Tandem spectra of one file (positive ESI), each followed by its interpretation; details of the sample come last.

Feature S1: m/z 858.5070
[120.9664 <180>, 164.0081 <490> [C2H8NNaO4P+], 184.0734 <367>, 695.5025 <195>, 717.4886 <1000>, 718.4915 <570>, 719.4948 <146>, 815.4626 <411> [C47H69NaO8P+ (C2H5N lost)], 816.4677 <216> [C47H70NaO8P+•], 858.5066 <792> [precursor]]
Interpretation: Best ion formula, uncertain: C49H74NNaO8P+. Likely class: Glycerophospholipids. Confidence 0.54. RT = 10.0 min

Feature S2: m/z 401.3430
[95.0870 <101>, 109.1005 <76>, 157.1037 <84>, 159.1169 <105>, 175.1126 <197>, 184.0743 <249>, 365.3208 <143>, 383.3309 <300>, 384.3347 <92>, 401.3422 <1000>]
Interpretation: Neutral losses: H2O to 383.3309, 2 H2O to 365.3208. Low-mass fragments fit 159.1169 C12H15+. RT = 9.5 min

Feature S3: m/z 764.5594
[146.9814 <184> [C2H5NaO4P+], 184.0732 <1000>, 185.0767 <46>, 279.2692 <49> [C19H35O+], 705.4857 <266> [C39H71NaO7P+ (C3H9N lost)], 706.4891 <128>, 764.5584 <260> [precursor]]
Interpretation: Best ion formula, uncertain: C42H80NNaO7P+. Confidence 0.64. RT = 9.5 min

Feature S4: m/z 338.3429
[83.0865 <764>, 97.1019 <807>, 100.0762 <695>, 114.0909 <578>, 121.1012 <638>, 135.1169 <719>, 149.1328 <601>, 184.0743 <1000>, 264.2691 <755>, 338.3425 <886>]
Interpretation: Low-mass fragments fit 135.1169 C10H15+, 121.1012 C9H13+, 100.0762 C5H10NO+, 97.1019 C7H13+, 83.0865 C6H11+. RT = 9.8 min

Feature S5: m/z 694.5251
[146.9817 <23>, 184.0705 <20>, 311.2870 <14>, 514.4614 <87> [C32H61NNaO2+ (C6H12O6 lost)], 515.4669 <33>, 638.4588 <80> [C34H65NNaO8+ (C4H8 lost)], 639.4582 <25>, 692.4924 <15>, 694.5255 <1000> [precursor]]
Interpretation: C38H73NNaO8+; most likely C38H73NO8 as [M+Na]+. No structure assigned. A better scan would help confirm this. Confidence 0.86. RT = 9.9 min

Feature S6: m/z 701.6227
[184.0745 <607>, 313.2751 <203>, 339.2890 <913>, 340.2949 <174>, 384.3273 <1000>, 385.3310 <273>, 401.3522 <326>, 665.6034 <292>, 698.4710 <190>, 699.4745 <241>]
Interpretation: Neutral losses: 2 H2O to 665.6034. RT = 9.6 min

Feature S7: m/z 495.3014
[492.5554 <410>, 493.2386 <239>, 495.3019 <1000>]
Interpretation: Best ion formula, uncertain: C33H39N2O2+. A better scan would help confirm this. RT = 9.8 min

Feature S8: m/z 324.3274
[72.0462 <26>, 256.8865 <11>, 306.3165 <160> [C21H40N+ (H2O lost)], 307.3223 <36>, 324.3262 <1000> [precursor]]
Interpretation: C21H42NO+; most likely C21H41NO as [M+H]+. No structure assigned. Confidence 0.76. RT = 9.6 min

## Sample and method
Source given for the study: food metagenome
Instrument: maXis
Method: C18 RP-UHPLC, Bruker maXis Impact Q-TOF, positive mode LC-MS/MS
Extract: ethanol
Material: food and beverage
Data set: Global Foodomics dataset 3500
Tags: food
Repository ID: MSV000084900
